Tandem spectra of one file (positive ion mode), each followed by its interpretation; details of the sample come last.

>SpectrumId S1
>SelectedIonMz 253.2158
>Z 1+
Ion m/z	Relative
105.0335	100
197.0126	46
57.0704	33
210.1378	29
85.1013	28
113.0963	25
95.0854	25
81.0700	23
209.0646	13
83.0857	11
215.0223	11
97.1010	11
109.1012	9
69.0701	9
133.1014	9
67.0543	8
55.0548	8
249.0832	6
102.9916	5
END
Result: Peaks explained: 113.0963 C7H13O+, 85.1013 C6H13+, 57.0704 C4H9+. Ion formula probably C16H29O2+. RT 382 s.

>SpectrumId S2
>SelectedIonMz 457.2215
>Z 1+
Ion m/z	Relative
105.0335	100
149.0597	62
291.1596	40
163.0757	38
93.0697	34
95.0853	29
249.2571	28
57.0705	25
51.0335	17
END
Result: Ion formula probably C26H33O7+. Another ion of the same compound would help confirm this. Estimated probability 0.65. RT 382 s.

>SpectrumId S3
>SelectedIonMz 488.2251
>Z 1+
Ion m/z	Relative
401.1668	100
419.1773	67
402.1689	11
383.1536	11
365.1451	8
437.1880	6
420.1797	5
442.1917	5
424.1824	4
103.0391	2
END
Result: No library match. Ranked ion formulas (unconfirmed): C19H39NO11P+ (score 0.15, explains 95%). RT 400 s.

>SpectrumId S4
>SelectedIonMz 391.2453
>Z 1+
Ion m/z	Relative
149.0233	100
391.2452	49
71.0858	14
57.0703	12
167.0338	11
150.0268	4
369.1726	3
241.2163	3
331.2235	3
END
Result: Likely formula C21H36O5 ([M+Na]+, ion C21H36NaO5+). This scan alone may not settle the call. Estimated probability 0.86. RT 407 s.
Ranked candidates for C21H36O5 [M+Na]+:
  1,2r-diacetoxy-4r-hydroxy-n-heptadeca-16-yne, C#CCCCCCCCCCCCC(O)CC(COC(C)=O)OC(C)=O: 0.08
  [(2R,4R)-2-acetyloxy-1-hydroxyheptadec-16-yn-4-yl] acetate, C#CCCCCCCCCCCCC(CC(CO)OC(C)=O)OC(C)=O: 0.08
  1,4r-diacetoxy-2r-hydroxy-n-heptadec-16-yne, C#CCCCCCCCCCCCC(CC(O)COC(C)=O)OC(C)=O: 0.03
  none of these: 0.81

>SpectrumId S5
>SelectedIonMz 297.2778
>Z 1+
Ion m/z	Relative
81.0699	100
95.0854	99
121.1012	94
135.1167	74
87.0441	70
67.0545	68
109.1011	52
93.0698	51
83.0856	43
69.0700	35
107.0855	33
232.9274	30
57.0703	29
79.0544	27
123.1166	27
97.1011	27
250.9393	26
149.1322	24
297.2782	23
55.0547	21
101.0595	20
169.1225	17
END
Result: Assigned ions: 121.1012 C9H13+, 95.0854 C7H11+, 81.0699 C6H9+. Likely formula C19H36O2 ([M+H]+, ion C19H37O2+). Estimated probability 0.75. RT 415 s.

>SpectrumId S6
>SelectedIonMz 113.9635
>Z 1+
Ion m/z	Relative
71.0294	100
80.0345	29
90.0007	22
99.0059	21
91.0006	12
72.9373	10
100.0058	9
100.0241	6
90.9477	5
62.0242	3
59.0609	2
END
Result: Likely iron adduct ion: FeC2H4NO+. This scan alone may not settle the call. Estimated probability 0.92. RT 420 s.

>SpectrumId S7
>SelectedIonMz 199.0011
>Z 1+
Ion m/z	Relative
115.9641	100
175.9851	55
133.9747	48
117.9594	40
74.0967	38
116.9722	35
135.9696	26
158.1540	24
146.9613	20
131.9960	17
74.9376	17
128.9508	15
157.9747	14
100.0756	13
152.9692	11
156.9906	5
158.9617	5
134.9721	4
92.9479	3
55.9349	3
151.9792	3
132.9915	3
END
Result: Reads as inorganic or metal-containing ion. Estimated probability 0.80. RT 444 s.

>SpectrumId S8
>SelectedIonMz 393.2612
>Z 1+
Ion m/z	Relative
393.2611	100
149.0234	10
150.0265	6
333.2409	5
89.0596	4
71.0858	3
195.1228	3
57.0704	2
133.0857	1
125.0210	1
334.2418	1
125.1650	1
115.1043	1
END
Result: Fragments: 195.1228 C8H19O5+, 125.0210 C4H6NaO3+, 71.0858 C5H11+, 57.0704 C4H9+. Likely formula C21H38O5 ([M+Na]+, ion C21H38NaO5+). Estimated probability 0.95. RT 446 s.

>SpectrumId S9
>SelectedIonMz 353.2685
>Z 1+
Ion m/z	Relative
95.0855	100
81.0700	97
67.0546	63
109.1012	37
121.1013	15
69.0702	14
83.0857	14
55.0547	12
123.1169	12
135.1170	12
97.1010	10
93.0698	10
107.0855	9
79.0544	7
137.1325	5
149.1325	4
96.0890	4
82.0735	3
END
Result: Fragments: 121.1013 C9H13+, 109.1012 C8H13+, 95.0855 C7H11+, 81.0700 C6H9+, 69.0702 C5H9+, 67.0546 C5H7+. Probably MG 18:3, C21H36O4, as [M+H]+. Estimated probability 0.86. RT 447 s.

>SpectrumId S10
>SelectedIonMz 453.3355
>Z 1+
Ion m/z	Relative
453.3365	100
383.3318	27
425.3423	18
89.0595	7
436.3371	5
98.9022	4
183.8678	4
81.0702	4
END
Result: Main product ions: 425.3423 C29H45O2+, 383.3318 C27H43O+, 81.0702 C6H9+. Ion formula probably C30H45O3+. Estimated probability 0.84. RT 450 s.

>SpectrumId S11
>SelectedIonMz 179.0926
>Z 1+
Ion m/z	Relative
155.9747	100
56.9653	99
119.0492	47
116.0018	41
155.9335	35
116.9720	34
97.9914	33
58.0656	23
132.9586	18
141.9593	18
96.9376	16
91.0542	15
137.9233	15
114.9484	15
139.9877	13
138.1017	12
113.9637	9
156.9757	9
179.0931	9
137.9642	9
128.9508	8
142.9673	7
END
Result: Ion formula C8H11N4O+; adduct and structure open. This scan alone may not settle the call. Some main peaks are unassigned, so the spectrum may be mixed. RT 467 s.

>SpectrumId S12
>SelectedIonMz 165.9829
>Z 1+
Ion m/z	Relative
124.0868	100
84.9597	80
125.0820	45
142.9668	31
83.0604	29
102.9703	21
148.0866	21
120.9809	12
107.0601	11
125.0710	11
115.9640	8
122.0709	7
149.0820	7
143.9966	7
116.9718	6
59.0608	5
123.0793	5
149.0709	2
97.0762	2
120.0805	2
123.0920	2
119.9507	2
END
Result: Reads as inorganic or metal-containing ion. This scan alone may not settle the call. Estimated probability 0.78. RT 482 s.

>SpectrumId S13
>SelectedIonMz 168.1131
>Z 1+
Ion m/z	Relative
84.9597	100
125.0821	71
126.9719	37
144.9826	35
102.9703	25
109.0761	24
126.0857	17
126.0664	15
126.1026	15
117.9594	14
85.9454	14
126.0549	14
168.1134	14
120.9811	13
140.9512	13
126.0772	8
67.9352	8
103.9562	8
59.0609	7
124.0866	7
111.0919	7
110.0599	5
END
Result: Main product ions: 126.0664 C5H8N3O+, 109.0761 C6H9N2+. Likely formula C8H13N3O ([M+H]+, ion C8H14N3O+). Some main peaks are unassigned, so the spectrum may be mixed. RT 486 s.

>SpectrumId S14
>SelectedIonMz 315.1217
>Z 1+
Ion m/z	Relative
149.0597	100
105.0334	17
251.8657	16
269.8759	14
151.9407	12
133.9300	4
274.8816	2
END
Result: Tentatively Diethylene glycol dibenzoate, O=C(OCCOCCOC(=O)c1ccccc1)c1ccccc1 (C18H18O5, [M+H]+). This scan alone may not settle the call. Estimated probability 0.55. RT 521 s.
Ranked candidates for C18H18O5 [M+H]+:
  Diethylene glycol dibenzoate, O=C(OCCOCCOC(=O)c1ccccc1)c1ccccc1: 0.55
  none of these: 0.45

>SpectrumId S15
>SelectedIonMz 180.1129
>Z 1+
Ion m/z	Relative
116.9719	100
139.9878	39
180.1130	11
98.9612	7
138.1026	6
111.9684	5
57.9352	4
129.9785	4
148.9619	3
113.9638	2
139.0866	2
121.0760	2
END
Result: Ion formula probably C9H14N3O+. The call may need more than this one scan. Some main peaks are unassigned, so the spectrum may be mixed. RT 525 s.

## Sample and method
Sample origin: Homo sapiens
Instrument: Q Exactive
Material: feces
Method: C18 RP-UHPLC Q Exactive positive
Dilution factor: DF10
Dose: 1 mg feces
Dataset: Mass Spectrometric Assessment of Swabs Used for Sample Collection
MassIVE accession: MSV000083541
